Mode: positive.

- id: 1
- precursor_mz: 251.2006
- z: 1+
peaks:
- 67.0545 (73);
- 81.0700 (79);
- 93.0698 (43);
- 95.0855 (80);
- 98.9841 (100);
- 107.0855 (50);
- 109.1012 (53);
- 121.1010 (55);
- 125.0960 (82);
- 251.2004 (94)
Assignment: Ion formula C16H27O2+; adduct and structure open. Confidence 1.00. Retention time: 319 s.
Peaks: 251.2004 = precursor; 125.0960 = C8H13O+ loss of C8H14O; 109.1012 = C8H13+ loss of C8H14O2; 107.0855 = C8H11+ loss of C8H16O2; 95.0855 = C7H11+ loss of C9H16O2; 93.0698 = C7H9+ loss of C9H18O2; 81.0700 = C6H9+ loss of C10H18O2; 67.0545 = C5H7+ loss of C11H20O2

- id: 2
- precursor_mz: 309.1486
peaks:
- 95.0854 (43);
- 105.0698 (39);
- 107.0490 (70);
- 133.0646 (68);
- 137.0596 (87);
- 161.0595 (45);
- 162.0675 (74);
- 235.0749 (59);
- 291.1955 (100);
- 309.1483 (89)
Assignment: Best ion formula, uncertain: C20H21O3+. Confidence 0.81. Retention time: 319 s.
Peaks: 309.1483 = precursor; 235.0749 = C16H11O2+ loss of C4H10O; 162.0675 = C10H10O2+•; 161.0595 = C10H9O2+ loss of C10H12O; 137.0596 = C8H9O2+ loss of C12H12O; 133.0646 = C9H9O+ loss of C11H12O2; 107.0490 = C7H7O+; 105.0698 = C8H9+; 95.0854 = C7H11+

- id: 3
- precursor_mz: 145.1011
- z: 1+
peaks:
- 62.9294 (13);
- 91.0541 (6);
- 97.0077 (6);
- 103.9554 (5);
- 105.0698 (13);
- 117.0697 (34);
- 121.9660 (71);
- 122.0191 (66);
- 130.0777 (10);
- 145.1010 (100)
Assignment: Ion formula C11H13+; adduct and structure open. This scan alone may not settle the call. Much of the strong signal is not assigned to this ion. Retention time: 319 s.

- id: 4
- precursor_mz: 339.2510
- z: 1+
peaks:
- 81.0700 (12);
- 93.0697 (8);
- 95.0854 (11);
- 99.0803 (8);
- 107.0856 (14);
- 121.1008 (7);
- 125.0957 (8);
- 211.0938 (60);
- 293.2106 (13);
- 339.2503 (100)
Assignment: By mass alone: 125.0957 C8H13O+, 107.0856 C8H11+, 99.0803 C6H11O+, 95.0854 C7H11+, 93.0697 C7H9+, 81.0700 C6H9+. Retention time: 320 s.

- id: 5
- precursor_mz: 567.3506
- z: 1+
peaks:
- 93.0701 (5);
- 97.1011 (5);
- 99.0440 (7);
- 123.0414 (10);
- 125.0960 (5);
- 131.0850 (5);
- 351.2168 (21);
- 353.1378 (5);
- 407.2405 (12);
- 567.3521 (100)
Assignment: By mass alone: 131.0850 C10H11+, 125.0960 C8H13O+, 99.0440 C5H7O2+, 97.1011 C7H13+, 93.0701 C7H9+. Tentative formulas, best first: C29H52NaO9+ 0.19. Retention time: 321 s.

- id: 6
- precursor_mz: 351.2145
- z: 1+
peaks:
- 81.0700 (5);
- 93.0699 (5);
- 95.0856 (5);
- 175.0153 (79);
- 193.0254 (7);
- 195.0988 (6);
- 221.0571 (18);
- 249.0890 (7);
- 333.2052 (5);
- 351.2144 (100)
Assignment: Best ion formula, uncertain: C18H32NaO5+. Another ion of the same compound would help confirm this. Retention time: 323 s.

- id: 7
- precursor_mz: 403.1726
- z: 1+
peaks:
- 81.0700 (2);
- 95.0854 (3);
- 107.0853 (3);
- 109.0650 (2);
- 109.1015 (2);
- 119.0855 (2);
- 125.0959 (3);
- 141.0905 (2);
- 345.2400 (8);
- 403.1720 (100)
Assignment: Best ion formula, uncertain: C20H28NaO7+. Confidence 0.79. Retention time: 323 s.
Peaks: 403.1720 = precursor; 141.0905 = C8H13O2+; 125.0959 = C8H13O+; 119.0855 = C9H11+; 109.1015 = C8H13+; 109.0650 = C7H9O+; 107.0853 = C8H11+; 95.0854 = C7H11+; 81.0700 = C6H9+

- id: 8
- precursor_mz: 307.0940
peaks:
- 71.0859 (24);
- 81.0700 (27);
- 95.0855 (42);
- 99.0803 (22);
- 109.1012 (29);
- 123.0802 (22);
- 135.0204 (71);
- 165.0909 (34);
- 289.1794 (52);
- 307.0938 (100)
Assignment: Likely formula C17H16O4 ([M+Na]+, ion C17H16NaO4+). Confidence 0.74. Retention time: 324 s.
Peaks: 307.0938 = precursor; 165.0909 = C10H13O2+ loss of C7H3NaO2; 123.0802 = C8H11O+ loss of C9H5NaO3; 99.0803 = C6H11O+; 95.0855 = C7H11+; 81.0700 = C6H9+; 71.0859 = C5H11+

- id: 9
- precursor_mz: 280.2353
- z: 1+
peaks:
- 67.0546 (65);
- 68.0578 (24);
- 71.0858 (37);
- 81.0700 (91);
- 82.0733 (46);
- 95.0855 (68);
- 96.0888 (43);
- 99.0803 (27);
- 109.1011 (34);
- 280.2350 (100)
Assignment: Ion formula C18H31O2+; adduct and structure open. What was isolated is the M+1 isotope of that ion. Confidence 0.98. Retention time: 326 s.

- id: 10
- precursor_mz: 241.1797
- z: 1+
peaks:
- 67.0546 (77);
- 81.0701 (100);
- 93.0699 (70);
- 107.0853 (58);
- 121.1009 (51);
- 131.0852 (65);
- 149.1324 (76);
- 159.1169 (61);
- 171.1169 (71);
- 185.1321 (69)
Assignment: Tentatively the lipid FA 12:2;O ethyl ester (C14H24O3, [M+H]+). Confidence 0.56. Retention time: 326 s.
Peaks: 171.1169 = C13H15+ loss of CH10O3; 159.1169 = C12H15+ loss of C2H10O3; 149.1324 = C11H17+ loss of C3H8O3; 131.0852 = C10H11+ loss of C4H14O3; 107.0853 = C8H11+ loss of C6H14O3; 93.0699 = C7H9+ loss of C7H16O3; 81.0701 = C6H9+ loss of C8H16O3; 67.0546 = C5H7+ loss of C9H18O3

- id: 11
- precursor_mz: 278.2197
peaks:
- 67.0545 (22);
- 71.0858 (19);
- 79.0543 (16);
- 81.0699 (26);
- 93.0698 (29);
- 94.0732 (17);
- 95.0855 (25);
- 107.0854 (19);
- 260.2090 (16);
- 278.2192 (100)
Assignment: Tentatively the lipid FA 18:3;O (C18H30O3, [M+H-H2O]+). What was isolated is the M+1 isotope of that ion. Confidence 0.65. Retention time: 327 s.

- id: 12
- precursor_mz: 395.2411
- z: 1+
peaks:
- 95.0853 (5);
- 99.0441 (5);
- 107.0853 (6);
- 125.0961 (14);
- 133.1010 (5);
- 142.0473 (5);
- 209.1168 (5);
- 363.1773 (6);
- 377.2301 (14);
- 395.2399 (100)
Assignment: Neutral losses: H2O to 377.2301. By mass alone: 133.1010 C10H13+, 125.0961 C8H13O+, 107.0853 C8H11+, 99.0441 C5H7O2+, 95.0853 C7H11+. Tentative formulas, best first: C20H36NaO6+ 0.23. Retention time: 328 s.

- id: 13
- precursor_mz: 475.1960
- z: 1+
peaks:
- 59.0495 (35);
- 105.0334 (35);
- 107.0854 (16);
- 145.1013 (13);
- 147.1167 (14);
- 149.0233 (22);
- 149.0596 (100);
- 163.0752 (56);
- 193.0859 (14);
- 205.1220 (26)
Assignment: Likely formula C25H30O9 ([M+H]+, ion C25H31O9+). Confidence 0.74. Retention time: 328 s.
Peaks: 205.1220 = C13H17O2+; 193.0859 = C11H13O3+; 163.0752 = C10H11O2+; 149.0596 = C9H9O2+; 149.0233 = C8H5O3+; 147.1167 = C11H15+; 145.1013 = C11H13+; 107.0854 = C8H11+; 105.0334 = C7H5O+; 59.0495 = C3H7O+
Possible structures for C25H30O9 [M+H]+ (probability): O=C(OCCOCCOCCOCCOCCOC(=O)c1ccccc1)C(=O)c1ccccc1 (16%); something else (84%)

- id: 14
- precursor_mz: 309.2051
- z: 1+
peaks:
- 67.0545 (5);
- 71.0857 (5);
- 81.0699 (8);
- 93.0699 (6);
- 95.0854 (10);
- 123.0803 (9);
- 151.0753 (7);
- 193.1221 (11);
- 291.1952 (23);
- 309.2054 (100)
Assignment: Tentatively the lipid FA 18:4;O2 (C18H28O4, [M+H]+). Confidence 0.57. Retention time: 329 s.
Peaks: 309.2054 = precursor; 291.1952 = C18H27O3+ loss of H2O; 193.1221 = C12H17O2+ loss of C6H12O2; 151.0753 = C9H11O2+ loss of C9H18O2; 123.0803 = C8H11O+ loss of C10H18O3; 95.0854 = C7H11+; 93.0699 = C7H9+; 81.0699 = C6H9+; 71.0857 = C5H11+; 67.0545 = C5H7+

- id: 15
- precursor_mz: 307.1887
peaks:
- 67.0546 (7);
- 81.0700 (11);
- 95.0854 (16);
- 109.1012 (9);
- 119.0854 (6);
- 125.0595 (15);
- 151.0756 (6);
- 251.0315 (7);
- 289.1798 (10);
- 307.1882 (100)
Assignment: By mass alone: 151.0756 C9H11O2+, 125.0595 C7H9O2+, 119.0854 C9H11+, 109.1012 C8H13+, 95.0854 C7H11+, 81.0700 C6H9+, 67.0546 C5H7+. Retention time: 329 s.

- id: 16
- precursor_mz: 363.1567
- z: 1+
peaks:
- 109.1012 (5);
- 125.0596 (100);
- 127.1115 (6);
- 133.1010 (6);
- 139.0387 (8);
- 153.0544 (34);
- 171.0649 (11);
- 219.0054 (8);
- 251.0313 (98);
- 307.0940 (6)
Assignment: Likely formula C16H27O7P ([M+H]+, ion C16H28O7P+). This scan alone may not settle the call. Confidence 0.71. Retention time: 330 s.
Peaks: 307.0940 = C12H20O7P+ loss of C4H8; 251.0313 = C8H12O7P+ loss of C8H16; 219.0054 = C7H8O6P+ loss of C9H20O; 171.0649 = C8H11O4+ loss of C8H17O3P; 153.0544 = C8H9O3+; 139.0387 = C7H7O3+; 133.1010 = C10H13+; 127.1115 = C8H15O+; 125.0596 = C7H9O2+; 109.1012 = C8H13+

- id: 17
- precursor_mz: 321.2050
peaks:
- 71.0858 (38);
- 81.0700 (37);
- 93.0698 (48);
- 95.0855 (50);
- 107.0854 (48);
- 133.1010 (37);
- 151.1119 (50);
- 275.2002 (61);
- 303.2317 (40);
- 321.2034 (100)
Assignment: Neutral losses: CH2O2 to 275.2002. Tentative formulas, best first: C19H29O4+ 0.86. If right, neutral C19H28O4, [M+H]+. If C19H29O4+: fragment formulas: 275.2002 C18H27O2+, 151.1119 C10H15O+, 133.1010 C10H13+, 107.0854 C8H11+, 95.0855 C7H11+, 93.0698 C7H9+, 81.0700 C6H9+, 71.0858 C5H11+. Retention time: 330 s.

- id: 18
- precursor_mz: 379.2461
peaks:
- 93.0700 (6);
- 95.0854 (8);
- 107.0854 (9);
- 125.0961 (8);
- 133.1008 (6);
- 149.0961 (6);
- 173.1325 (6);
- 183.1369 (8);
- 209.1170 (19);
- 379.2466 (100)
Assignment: Likely formula C22H34O5 ([M+H]+, ion C22H35O5+). Confidence 0.80. Retention time: 332 s.
Peaks: 379.2466 = precursor; 209.1170 = C12H17O3+ loss of C10H18O2; 183.1369 = C11H19O2+ loss of C11H16O3; 173.1325 = C13H17+; 149.0961 = C10H13O+; 133.1008 = C10H13+; 125.0961 = C8H13O+; 107.0854 = C8H11+; 95.0854 = C7H11+; 93.0700 = C7H9+

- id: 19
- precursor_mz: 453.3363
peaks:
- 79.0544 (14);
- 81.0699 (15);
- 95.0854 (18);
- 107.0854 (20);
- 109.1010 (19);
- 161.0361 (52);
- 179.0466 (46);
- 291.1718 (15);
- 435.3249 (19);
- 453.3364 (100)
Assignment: Ion formula C30H45O3+; adduct and structure open. Confidence 0.97. Retention time: 334 s.
Peaks: 453.3364 = precursor; 435.3249 = C30H43O2+ loss of H2O; 109.1010 = C8H13+; 107.0854 = C8H11+; 95.0854 = C7H11+; 81.0699 = C6H9+; 79.0544 = C6H7+

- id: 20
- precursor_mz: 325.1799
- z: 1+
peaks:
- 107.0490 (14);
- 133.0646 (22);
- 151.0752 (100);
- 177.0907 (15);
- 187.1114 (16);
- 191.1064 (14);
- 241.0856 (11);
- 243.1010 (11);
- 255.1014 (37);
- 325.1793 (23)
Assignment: Likely formula C21H24O3 ([M+H]+, ion C21H25O3+). Confidence 0.71. Retention time: 335 s.
Peaks: 325.1793 = precursor; 255.1014 = C16H15O3+ loss of C5H10; 243.1010 = C15H15O3+ loss of C6H10; 241.0856 = C15H13O3+ loss of C6H12; 191.1064 = C12H15O2+ loss of C9H10O; 187.1114 = C13H15O+ loss of C8H10O2; 177.0907 = C11H13O2+ loss of C10H12O; 151.0752 = C9H11O2+ loss of C12H14O; 133.0646 = C9H9O+ loss of C12H16O2; 107.0490 = C7H7O+

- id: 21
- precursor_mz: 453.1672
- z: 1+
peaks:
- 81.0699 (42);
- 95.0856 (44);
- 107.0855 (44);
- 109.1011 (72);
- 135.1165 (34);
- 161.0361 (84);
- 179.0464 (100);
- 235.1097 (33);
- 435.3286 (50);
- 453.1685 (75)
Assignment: Likely formula C24H30O6 ([M+K]+, ion C24H30KO6+). Confidence 0.73. Retention time: 336 s.
Peaks: 453.1685 = precursor; 235.1097 = C12H20KO2+; 179.0464 = C8H12KO2+; 161.0361 = C8H10KO+; 135.1165 = C10H15+; 109.1011 = C8H13+; 107.0855 = C8H11+; 95.0856 = C7H11+; 81.0699 = C6H9+

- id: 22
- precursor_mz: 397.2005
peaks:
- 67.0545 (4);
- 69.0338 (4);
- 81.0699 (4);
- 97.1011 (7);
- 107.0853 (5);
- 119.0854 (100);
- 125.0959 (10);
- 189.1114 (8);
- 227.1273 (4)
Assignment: Ion formula C24H29O5+; adduct and structure open. This scan alone may not settle the call. Confidence 0.94. Retention time: 337 s.
Peaks: 227.1273 = C12H19O4+ loss of C12H10O; 189.1114 = C9H17O4+; 125.0959 = C8H13O+; 119.0854 = C9H11+; 107.0853 = C8H11+; 97.1011 = C7H13+; 81.0699 = C6H9+; 69.0338 = C4H5O+; 67.0545 = C5H7+

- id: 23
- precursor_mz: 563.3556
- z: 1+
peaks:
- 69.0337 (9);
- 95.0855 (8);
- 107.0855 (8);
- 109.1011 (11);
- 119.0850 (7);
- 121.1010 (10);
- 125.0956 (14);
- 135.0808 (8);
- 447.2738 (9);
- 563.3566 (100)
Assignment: Likely formula C30H52O8 ([M+Na]+, ion C30H52NaO8+). This scan alone may not settle the call. Confidence 0.75. Retention time: 337 s.
Peaks: 563.3566 = precursor; 135.0808 = C9H11O+; 125.0956 = C8H13O+; 119.0850 = C9H11+; 109.1011 = C8H13+; 107.0855 = C8H11+; 95.0855 = C7H11+; 69.0337 = C4H5O+

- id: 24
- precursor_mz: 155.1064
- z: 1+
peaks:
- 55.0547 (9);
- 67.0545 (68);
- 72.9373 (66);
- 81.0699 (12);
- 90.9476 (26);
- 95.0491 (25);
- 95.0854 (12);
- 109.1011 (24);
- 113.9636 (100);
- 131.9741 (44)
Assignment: Likely formula C9H14O2 ([M+H]+, ion C9H15O2+). Much of the strong signal is not assigned to this ion. Retention time: 337 s.

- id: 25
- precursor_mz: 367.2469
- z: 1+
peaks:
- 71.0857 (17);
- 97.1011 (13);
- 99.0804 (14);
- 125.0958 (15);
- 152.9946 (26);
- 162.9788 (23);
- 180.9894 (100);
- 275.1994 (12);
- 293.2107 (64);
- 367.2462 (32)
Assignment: Best ion formula, uncertain: C21H35O5+. Another ion of the same compound would help confirm this. Confidence 0.86. Retention time: 338 s.
Peaks: 367.2462 = precursor; 293.2107 = C18H29O3+ loss of C3H6O2; 275.1994 = C18H27O2+ loss of C3H8O3; 125.0958 = C8H13O+; 99.0804 = C6H11O+; 97.1011 = C7H13+; 71.0857 = C5H11+

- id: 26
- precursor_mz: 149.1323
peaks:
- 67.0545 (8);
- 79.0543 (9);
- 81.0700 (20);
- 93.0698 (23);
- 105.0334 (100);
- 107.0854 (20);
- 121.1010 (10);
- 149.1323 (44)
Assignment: Ion formula C11H17+; adduct and structure open. Retention time: 339 s.

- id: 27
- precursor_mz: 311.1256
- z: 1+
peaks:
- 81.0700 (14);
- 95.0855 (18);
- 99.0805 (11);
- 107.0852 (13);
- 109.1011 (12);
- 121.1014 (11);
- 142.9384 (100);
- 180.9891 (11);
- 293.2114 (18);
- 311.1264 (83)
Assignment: By mass alone: 109.1011 C8H13+, 107.0852 C8H11+, 99.0805 C6H11O+, 95.0855 C7H11+, 81.0700 C6H9+. Retention time: 339 s.

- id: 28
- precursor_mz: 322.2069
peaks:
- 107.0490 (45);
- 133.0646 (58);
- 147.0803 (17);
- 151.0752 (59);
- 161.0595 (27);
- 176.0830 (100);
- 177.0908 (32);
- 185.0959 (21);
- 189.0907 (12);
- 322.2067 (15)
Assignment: By mass alone: 107.0490 C7H7O+. Retention time: 340 s.

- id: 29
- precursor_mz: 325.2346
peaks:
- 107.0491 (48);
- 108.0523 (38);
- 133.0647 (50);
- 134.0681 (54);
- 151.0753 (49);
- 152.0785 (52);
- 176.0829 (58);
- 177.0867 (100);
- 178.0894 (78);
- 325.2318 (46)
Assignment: Best ion formula, uncertain: C17H34NaO4+. Another ion of the same compound would help confirm this. Much of the strong signal is not assigned to this ion. Retention time: 341 s.

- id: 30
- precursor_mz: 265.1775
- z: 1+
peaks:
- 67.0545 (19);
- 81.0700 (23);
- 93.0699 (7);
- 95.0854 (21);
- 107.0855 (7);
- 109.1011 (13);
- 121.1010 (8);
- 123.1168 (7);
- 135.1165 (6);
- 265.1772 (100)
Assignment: Best ion formula, uncertain: C14H26NaO3+. Another ion of the same compound would help confirm this. Confidence 0.54. Retention time: 342 s.
Peaks: 265.1772 = precursor; 135.1165 = C10H15+ loss of C4H11NaO3; 123.1168 = C9H15+ loss of C5H11NaO3; 109.1011 = C8H13+ loss of C6H13NaO3; 107.0855 = C8H11+ loss of C6H15NaO3; 95.0854 = C7H11+ loss of C7H15NaO3; 93.0699 = C7H9+ loss of C7H17NaO3; 81.0700 = C6H9+ loss of C8H17NaO3; 67.0545 = C5H7+ loss of C9H19NaO3

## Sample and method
Source given for the study: environmental samples
Mass spectrometer: Q Exactive
Method: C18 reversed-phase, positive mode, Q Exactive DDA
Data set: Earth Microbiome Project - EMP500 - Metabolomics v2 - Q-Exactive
